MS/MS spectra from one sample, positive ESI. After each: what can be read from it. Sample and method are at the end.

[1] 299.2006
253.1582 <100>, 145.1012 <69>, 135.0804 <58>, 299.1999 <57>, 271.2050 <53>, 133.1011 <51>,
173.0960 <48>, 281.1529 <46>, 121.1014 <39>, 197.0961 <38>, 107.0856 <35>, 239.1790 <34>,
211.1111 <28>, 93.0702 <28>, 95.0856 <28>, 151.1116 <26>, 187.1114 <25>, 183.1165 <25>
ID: Low-mass fragments fit 173.0960 C12H13O+, 151.1116 C10H15O+, 145.1012 C11H13+, 135.0804 C9H11O+, 133.1011 C10H13+, 107.0856 C8H11+, 95.0856 C7H11+, 93.0702 C7H9+. Retention time: 4.7 min.

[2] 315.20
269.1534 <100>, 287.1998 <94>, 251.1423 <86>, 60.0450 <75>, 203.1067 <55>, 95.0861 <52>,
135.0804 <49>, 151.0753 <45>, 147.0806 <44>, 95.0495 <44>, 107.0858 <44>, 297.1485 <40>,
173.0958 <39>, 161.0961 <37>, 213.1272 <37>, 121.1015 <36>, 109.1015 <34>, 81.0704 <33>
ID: Low-mass fragments fit 109.1015 C8H13+, 107.0858 C8H11+, 95.0861 C7H11+, 95.0495 C6H7O+, 81.0704 C6H9+, 60.0450 C2H6NO+. Retention time: 4.7 min.

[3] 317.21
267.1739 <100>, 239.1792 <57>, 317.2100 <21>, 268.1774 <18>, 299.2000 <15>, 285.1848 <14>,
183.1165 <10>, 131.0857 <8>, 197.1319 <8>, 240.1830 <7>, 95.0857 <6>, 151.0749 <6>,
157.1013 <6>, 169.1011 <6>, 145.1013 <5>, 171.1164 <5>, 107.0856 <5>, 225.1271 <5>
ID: Low-mass fragments fit 169.1011 C13H13+, 157.1013 C12H13+, 145.1013 C11H13+, 131.0857 C10H11+, 107.0856 C8H11+, 95.0857 C7H11+. Retention time: 4.7 min.

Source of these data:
Organism or sample type: Euphorbiaceae
Acquired on: Q-Exactive Plus
Preparation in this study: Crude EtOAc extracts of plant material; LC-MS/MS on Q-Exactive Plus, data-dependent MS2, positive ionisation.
Extract: ethyl acetate
Material: plant crude extract
Setting: New Caledonia
Method: Q-Exactive Plus, ddMS2, positive mode
Project: New Caledonian Euphorbiaceae part2
